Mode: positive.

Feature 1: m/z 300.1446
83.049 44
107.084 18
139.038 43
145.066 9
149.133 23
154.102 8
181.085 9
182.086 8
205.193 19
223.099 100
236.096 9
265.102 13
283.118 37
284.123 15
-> Tentative composition C14H22NO6+. (p = 0.68). Retention 2.3 min.
Assigned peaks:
  283.118 C14H19O6+ (loss of NH3)
  223.099 C12H15O4+ (loss of C2H7NO2)
  181.085 C10H13O3+
  149.133 C11H17+
  145.066 C10H9O+
  139.038 C7H7O3+
  107.084 C8H11+
  83.049 C5H7O+

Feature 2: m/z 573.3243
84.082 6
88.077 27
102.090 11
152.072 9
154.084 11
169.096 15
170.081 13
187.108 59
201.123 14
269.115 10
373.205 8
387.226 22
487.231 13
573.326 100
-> [M+H]+ of C25H44N6O9; best candidate, uncertain: O=C1CCC(=O)N(O)CCCCCNC(=O)CCC(=O)N(O)CCCCNC(=O)CCC(=O)N(O)CCCCN1. Likely class: Macrolactams. (p = 0.53). Retention 2.1 min.
Possible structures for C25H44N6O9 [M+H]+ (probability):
  O=C1CCC(=O)N(O)CCCCCNC(=O)CCC(=O)N(O)CCCCNC(=O)CCC(=O)N(O)CCCCN1 (0.53)
  something else (0.47)
Assigned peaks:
  573.326 C25H45N6O9+ (precursor)
  201.123 C9H17N2O3+
  187.108 C8H15N2O3+
  170.081 C8H12NO3+
  154.084 C3H12N3O4+
  152.072 C8H10NO2+
  102.090 C5H12NO+
  88.077 C4H10NO+
  84.082 C5H10N+

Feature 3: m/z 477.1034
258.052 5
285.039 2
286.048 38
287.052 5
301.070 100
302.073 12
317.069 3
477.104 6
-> [M+H]+ of C22H20O12; a weak lead is Chrysoeriol glucuronide, COc1cc(-c2cc(=O)c3c(O)cc(OC4OC(C(=O)O)C(O)C(O)C4O)cc3o2)ccc1O or something close to it. Likely class: Flavonoids. (p = 0.52). Retention 2.3 min.
Possible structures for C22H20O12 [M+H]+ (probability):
  Chrysoeriol glucuronide, COc1cc(-c2cc(=O)c3c(O)cc(OC4OC(C(=O)O)C(O)C(O)C4O)cc3o2)ccc1O (0.26)
  Diosmetin 7-glucuronide, COc1ccc(-c2cc(=O)c3c(O)cc(OC4OC(C(=O)O)C(O)C(O)C4O)cc3o2)cc1O (0.17)
  something else (0.57)
Assigned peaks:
  477.104 C22H21O12+ (precursor)
  301.070 C16H13O6+

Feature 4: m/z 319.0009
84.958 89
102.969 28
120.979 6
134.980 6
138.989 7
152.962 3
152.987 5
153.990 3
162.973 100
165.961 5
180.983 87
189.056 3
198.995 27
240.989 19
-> Likely inorganic or metal-containing ion. (p = 0.80). Retention 8.0 min.

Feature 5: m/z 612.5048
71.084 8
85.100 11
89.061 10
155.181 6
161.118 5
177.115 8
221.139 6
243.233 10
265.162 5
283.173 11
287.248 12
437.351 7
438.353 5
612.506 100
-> Tentative composition C32H70NO9+. (p = 0.74). Retention 4.9 min.
Assigned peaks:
  612.506 C32H70NO9+ (precursor)
  437.351 C23H49O7+
  283.173 C12H27O7+
  243.233 C15H31O2+
  161.118 C8H17O3+
  155.181 C11H23+
  85.100 C6H13+
  71.084 C5H11+

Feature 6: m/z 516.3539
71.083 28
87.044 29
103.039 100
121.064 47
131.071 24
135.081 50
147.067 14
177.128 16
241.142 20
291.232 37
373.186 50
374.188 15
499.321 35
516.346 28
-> Tentative composition C27H50NO8+. (p = 0.55). Retention 4.1 min.
Assigned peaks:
  499.321 C27H47O8+ (loss of NH3)
  373.186 C18H29O8+
  291.232 C19H31O2+
  241.142 C13H21O4+
  177.128 C12H17O+
  135.081 C9H11O+
  131.071 C6H11O3+
  121.064 C8H9O+
  103.039 C4H7O3+
  87.044 C4H7O2+

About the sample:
MS platform: Maxis II HD Bruker q-TOF
Study design: A spectral library of natural product standards from the NIH NGC collection, analysed by untargeted LC-MS/MS in positive ionization mode. Each run is a pooled well of pure compounds from a 96-well plate, so there are no experimental groups to compare.
This injection: material: (E)-5-(4-methoxy-5-methyl-6-oxopyran-2-yl)-3-methylhex-4-enoic acid; run type: standard
Dataset: NIH NGC Natural Products 2406 Standards analyzed by untargeted LC-MS/MS in positive ionization mode - part 1
